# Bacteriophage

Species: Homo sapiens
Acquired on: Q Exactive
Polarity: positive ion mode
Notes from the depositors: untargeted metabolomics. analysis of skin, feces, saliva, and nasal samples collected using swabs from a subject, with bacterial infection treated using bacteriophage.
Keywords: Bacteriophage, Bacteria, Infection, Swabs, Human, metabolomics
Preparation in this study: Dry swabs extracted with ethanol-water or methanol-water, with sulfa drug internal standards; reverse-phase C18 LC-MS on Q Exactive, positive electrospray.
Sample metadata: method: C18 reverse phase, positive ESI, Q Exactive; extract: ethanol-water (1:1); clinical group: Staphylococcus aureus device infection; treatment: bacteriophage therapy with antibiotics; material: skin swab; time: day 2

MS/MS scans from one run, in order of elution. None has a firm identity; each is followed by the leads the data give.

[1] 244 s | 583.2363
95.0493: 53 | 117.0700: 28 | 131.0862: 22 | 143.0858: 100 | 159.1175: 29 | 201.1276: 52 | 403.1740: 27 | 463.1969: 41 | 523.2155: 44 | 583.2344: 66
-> Ion formula probably C26H40NaO13+.
Fragment ions: 95.0493 = C6H7O+ | 117.0700 = C9H9+ | 131.0862 = C10H11+ | 143.0858 = C11H11+ | 159.1175 = C12H15+ | 201.1276 = C14H17O+ | 403.1740 = C20H28NaO7+ | 463.1969 = C24H31O9+ | 523.2155 = C24H36NaO11+ | 583.2344 = precursor

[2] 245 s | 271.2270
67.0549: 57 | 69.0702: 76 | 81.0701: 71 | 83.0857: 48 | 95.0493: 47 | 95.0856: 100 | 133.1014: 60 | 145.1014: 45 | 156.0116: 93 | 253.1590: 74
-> Ion formula probably C16H31O3+.
Fragment ions: 67.0549 = C5H7+ | 69.0702 = C5H9+ | 81.0701 = C6H9+ | 83.0857 = C6H11+ | 95.0493 = C6H7O+ | 95.0856 = C7H11+ | 133.1014 = C10H13+ | 145.1014 = C11H13+

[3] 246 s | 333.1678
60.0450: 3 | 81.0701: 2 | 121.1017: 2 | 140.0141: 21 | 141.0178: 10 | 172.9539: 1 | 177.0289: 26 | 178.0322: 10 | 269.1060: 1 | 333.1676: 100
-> Ion formula probably C17H26NaO5+. This scan alone may not settle the call.

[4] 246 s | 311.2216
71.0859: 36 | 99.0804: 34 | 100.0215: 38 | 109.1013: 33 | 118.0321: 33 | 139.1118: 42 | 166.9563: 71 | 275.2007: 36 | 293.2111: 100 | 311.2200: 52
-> Ion formula probably C18H31O4+.
Fragment ions: 71.0859 = C5H11+ | 99.0804 = C6H11O+ | 109.1013 = C8H13+ | 139.1118 = C9H15O+ | 275.2007 = C18H27O2+ | 293.2111 = C18H29O3+ | 311.2200 = precursor

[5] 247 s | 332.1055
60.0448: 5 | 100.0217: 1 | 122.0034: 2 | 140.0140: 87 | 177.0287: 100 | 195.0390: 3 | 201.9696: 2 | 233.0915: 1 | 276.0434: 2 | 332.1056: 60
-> Ion formula probably C12H24NNaO4PS+.
Fragment ions: 60.0448 = C2H6NO+ | 177.0287 = C4H11NaO4P+ | 332.1056 = precursor

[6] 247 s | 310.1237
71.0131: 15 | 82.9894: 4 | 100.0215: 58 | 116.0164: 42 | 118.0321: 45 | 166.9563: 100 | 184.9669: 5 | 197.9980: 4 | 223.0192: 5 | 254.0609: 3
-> Ion formula probably C12H25NO4PS+.
Fragment ions: 82.9894 = H4O3P+ | 100.0215 = C4H6NS+ | 116.0164 = C4H6NOS+ | 118.0321 = C4H8NOS+ | 166.9563 = C3H4O4PS+ | 223.0192 = C7H12O4PS+
Chance of each structure for C12H24NO4PS [M+H]+: 13% CCCCOP(=O)(OCCCC)SC=CC(=O)NC (in silico) | 87% none of these

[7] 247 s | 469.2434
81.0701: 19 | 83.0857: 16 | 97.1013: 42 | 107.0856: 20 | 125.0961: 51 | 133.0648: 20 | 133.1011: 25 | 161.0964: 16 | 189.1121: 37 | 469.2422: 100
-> Ion formula probably C24H37O9+.
Fragment ions: 81.0701 = C6H9+ | 83.0857 = C6H11+ | 97.1013 = C7H13+ | 107.0856 = C8H11+ | 125.0961 = C8H13O+ | 133.0648 = C9H9O+ | 133.1011 = C10H13+ | 161.0964 = C11H13O+ | 189.1121 = C9H17O4+ | 469.2422 = precursor

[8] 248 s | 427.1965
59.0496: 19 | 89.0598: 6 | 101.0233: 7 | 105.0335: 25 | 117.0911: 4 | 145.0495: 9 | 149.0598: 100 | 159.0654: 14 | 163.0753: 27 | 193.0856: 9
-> Tentative formulas, best first: C21H31O9+ 0.88. If right, neutral C21H30O9, [M+H]+. If C21H31O9+: assigned ions: 193.0856 C11H13O3+, 163.0753 C10H11O2+, 159.0654 C7H11O4+, 149.0598 C9H9O2+, 145.0495 C6H9O4+, 117.0911 C6H13O2+, 105.0335 C7H5O+, 101.0233 C4H5O3+, 89.0598 C4H9O2+, 59.0496 C3H7O+. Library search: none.

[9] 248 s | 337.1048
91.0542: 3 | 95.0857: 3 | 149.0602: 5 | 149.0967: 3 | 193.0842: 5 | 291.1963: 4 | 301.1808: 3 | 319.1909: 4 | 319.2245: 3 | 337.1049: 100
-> Ion formula probably C18H18NaO5+.
Fragment ions: 91.0542 = C7H7+ | 95.0857 = C7H11+ | 149.0602 = C9H9O2+ | 149.0967 = C10H13O+ | 337.1049 = precursor

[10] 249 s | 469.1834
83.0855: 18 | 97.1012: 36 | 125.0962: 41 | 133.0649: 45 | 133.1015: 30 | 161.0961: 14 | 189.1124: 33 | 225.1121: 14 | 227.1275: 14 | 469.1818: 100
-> By mass alone: 133.1015 C10H13+, 125.0962 C8H13O+, 97.1012 C7H13+, 83.0855 C6H11+. Tentative formulas, best first: C19H34O11P+ 0.45; C24H30NaO8+ 0.16. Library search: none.

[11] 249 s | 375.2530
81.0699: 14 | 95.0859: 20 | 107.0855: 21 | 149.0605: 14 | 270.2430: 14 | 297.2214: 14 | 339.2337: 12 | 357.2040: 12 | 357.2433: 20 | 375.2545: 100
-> C23H35O4+; most likely C23H34O4 as [M+H]+. No structure assigned.
Fragment ions: 81.0699 = C6H9+ | 95.0859 = C7H11+ | 107.0855 = C8H11+ | 149.0605 = C9H9O2+ | 297.2214 = C21H29O+ | 357.2433 = C23H33O3+ | 375.2545 = precursor
Chance of each structure for C23H34O4 [M+H]+: 30% Calcitroate, C=C1C(=CC=C2CCCC3(C)C2CCC3C(C)CC(=O)O)CC(O)CC1O | 5% CC12CCC(O)CC1CCC1C2CCC2(C)C3CCC12OC1OC(=O)CC13 | 4% Digitoxigenin, CC12CCC(O)CC1CCC1C2CCC2(C)C(C3=CC(=O)OC3)CCC12O | 4% CC(=O)OCC(=O)C1CCC2C3CCC4CC(O)CCC4(C)C3=CCC12C | 3% CC(CC(=O)O)C1CCC2C3CC(=O)C4CC(=O)CCC4(C)C3CCC12C | 54% none of these

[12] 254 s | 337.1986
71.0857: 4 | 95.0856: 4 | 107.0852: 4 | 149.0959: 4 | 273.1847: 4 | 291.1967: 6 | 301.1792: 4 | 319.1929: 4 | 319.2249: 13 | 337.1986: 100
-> Ion formula probably C17H30NaO5+. This scan alone may not settle the call.
Fragment ions: 71.0857 = C5H11+ | 95.0856 = C7H11+ | 107.0852 = C8H11+ | 149.0959 = C10H13O+ | 337.1986 = precursor

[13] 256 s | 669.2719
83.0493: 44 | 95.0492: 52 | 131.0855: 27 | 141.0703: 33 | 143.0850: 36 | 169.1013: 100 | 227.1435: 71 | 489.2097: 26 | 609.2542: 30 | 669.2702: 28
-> C30H46NaO15+; most likely C30H46O15 as [M+Na]+. No structure assigned. Another ion of the same compound would help confirm this.
Fragment ions: 83.0493 = C5H7O+ | 95.0492 = C6H7O+ | 131.0855 = C10H11+ | 141.0703 = C11H9+ | 143.0850 = C11H11+ | 169.1013 = C13H13+ | 227.1435 = C16H19O+ | 489.2097 = C24H34NaO9+ | 669.2702 = precursor

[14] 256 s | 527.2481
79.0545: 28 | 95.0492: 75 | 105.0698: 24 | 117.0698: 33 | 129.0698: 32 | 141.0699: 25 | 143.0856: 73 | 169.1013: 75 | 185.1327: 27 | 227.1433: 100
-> C26H39O11+; most likely C26H38O11 as [M+H]+. No structure assigned.
Fragment ions: 79.0545 = C6H7+ | 95.0492 = C6H7O+ | 105.0698 = C8H9+ | 117.0698 = C9H9+ | 129.0698 = C10H9+ | 141.0699 = C11H9+ | 143.0856 = C11H11+ | 169.1013 = C13H13+ | 185.1327 = C14H17+ | 227.1433 = C16H19O+

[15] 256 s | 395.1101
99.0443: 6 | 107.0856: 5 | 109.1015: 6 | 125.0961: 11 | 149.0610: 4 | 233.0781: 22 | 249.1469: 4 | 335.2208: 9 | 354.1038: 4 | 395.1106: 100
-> C20H20NaO7+; most likely C20H20O7 as [M+Na]+. No structure assigned.
Fragment ions: 99.0443 = C5H7O2+ | 107.0856 = C8H11+ | 109.1015 = C8H13+ | 125.0961 = C8H13O+ | 233.0781 = C11H14NaO4+ | 395.1106 = precursor
